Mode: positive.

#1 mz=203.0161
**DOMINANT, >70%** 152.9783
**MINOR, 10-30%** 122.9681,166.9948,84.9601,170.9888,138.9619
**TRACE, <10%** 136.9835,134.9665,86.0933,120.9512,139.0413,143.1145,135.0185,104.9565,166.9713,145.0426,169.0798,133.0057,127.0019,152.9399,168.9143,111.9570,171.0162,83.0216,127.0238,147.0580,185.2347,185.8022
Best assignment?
Likely inorganic or metal-containing ion. RT = 416 s

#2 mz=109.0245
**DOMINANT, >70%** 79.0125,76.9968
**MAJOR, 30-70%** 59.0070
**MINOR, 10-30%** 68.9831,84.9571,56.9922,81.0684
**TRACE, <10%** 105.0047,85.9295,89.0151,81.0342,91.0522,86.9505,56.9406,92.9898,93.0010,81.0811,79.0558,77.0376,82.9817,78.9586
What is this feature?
Precursor loses CH2O to 79.0125. No formula scored well. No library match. RT = 419 s

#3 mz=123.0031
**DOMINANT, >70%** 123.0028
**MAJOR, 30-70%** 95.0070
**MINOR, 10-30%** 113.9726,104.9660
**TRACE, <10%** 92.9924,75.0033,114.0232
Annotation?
Precursor loses CO to 95.0070, CH2O to 92.9924. No formula scored well. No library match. RT = 431 s

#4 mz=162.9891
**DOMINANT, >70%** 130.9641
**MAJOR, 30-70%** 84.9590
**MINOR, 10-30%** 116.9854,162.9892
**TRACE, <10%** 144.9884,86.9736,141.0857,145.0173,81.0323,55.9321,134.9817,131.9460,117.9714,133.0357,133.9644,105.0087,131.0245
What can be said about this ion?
Likely inorganic or metal-containing ion. RT = 430 s

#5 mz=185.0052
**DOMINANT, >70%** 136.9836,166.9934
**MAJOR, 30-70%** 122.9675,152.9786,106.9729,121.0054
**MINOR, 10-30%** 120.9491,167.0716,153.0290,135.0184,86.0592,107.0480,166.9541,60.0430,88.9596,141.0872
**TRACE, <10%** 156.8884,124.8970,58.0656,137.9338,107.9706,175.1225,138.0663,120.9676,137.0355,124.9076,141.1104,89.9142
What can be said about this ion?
Likely inorganic or metal-containing ion. RT = 421 s

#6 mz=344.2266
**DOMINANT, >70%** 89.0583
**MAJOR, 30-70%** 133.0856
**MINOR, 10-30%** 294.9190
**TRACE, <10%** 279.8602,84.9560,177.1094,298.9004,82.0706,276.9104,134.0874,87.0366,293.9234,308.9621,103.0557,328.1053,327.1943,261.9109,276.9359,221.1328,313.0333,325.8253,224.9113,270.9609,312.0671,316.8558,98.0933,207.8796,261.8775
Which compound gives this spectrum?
Ion formula C14H34NO8+; adduct and structure open. This scan alone may not settle the call. RT = 418 s

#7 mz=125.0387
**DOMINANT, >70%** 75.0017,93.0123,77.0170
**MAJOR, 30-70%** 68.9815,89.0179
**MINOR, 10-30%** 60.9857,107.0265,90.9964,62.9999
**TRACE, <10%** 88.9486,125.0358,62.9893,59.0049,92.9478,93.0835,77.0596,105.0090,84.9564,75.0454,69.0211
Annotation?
Reads as aluminium adduct ion (AlC2H10O4+). RT = 437 s

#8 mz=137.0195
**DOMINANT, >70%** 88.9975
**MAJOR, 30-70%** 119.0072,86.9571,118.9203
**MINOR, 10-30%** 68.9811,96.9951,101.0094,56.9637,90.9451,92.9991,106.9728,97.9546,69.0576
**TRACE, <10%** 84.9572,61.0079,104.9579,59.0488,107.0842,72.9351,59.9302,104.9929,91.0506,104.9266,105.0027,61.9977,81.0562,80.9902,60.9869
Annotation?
Likely inorganic or metal-containing ion. This scan alone may not settle the call. RT = 426 s

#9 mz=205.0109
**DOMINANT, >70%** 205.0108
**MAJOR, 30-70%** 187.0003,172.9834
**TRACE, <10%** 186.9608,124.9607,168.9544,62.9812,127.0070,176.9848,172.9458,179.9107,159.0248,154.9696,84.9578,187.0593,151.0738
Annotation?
Likely inorganic or metal-containing ion. This scan alone may not settle the call. RT = 423 s

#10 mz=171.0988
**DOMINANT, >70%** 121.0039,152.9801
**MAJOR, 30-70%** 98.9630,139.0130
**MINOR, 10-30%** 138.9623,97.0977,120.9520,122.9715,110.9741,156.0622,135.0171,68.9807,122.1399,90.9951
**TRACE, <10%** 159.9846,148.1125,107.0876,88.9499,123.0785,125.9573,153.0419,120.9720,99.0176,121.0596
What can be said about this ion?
Precursor loses C2H2O3 to 97.0977. No formula scored well. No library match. RT = 429 s

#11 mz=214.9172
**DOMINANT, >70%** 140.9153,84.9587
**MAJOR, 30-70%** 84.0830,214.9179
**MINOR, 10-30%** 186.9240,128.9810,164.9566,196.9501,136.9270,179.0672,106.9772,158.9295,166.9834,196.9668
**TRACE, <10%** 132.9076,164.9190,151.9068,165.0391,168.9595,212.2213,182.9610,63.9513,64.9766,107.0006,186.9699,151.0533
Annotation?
Likely inorganic or metal-containing ion. This scan alone may not settle the call. RT = 435 s

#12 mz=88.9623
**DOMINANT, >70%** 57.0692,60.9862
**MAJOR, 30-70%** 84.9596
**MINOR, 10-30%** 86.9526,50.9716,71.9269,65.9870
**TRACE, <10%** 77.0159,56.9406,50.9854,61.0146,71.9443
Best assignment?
Likely inorganic or metal-containing ion. RT = 422 s

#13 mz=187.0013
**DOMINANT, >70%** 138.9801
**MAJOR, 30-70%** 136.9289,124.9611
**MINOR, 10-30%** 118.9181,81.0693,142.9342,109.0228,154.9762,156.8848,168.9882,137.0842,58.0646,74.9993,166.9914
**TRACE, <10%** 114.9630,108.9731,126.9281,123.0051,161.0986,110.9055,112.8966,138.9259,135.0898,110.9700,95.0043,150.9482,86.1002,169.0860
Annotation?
Tentative composition C3H8O7P+. Much of the strong signal is not assigned to this ion. RT = 427 s

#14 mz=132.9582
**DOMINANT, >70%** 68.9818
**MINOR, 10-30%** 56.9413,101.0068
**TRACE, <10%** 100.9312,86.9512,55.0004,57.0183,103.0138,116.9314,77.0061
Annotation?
Likely inorganic or metal-containing ion. RT = 437 s

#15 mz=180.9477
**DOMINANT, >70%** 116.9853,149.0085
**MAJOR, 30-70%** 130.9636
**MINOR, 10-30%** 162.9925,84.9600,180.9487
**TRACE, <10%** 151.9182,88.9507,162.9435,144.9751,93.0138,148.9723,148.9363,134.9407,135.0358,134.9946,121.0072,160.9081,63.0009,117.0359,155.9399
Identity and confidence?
Likely inorganic or metal-containing ion. RT = 413 s

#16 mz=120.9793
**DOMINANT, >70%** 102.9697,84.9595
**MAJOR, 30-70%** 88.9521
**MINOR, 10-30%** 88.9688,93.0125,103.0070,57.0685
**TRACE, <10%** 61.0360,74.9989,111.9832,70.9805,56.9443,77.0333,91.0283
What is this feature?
Precursor loses H2O to 102.9697, CH4O to 88.9521. No formula scored well. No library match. RT = 432 s

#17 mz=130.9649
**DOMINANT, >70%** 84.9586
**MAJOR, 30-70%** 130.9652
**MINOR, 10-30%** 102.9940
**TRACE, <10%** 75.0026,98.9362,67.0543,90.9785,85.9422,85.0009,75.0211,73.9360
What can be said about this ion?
Precursor loses CH2O2 to 84.9586. No formula scored well. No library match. RT = 437 s

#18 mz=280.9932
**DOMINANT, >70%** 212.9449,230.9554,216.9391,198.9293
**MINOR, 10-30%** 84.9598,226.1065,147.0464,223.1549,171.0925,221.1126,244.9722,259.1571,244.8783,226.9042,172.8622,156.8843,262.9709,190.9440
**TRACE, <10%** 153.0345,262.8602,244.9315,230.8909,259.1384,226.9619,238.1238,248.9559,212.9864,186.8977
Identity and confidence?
Likely inorganic or metal-containing ion. RT = 419 s

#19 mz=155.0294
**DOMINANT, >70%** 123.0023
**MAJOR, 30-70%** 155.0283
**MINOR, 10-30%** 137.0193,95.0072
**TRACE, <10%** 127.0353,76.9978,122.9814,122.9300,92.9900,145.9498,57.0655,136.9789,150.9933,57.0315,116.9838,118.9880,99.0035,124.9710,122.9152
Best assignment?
Precursor loses H2O to 137.0193, CH4O to 123.0023, C2H4O2 to 95.0072. Ranked ion formulas (unconfirmed): C4H12O2PS+ (48% of fragment height). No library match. RT = 432 s

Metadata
Mass spectrometer: 6545 Q-TOF LC/MS
Sample metadata: run type: blank
Dataset: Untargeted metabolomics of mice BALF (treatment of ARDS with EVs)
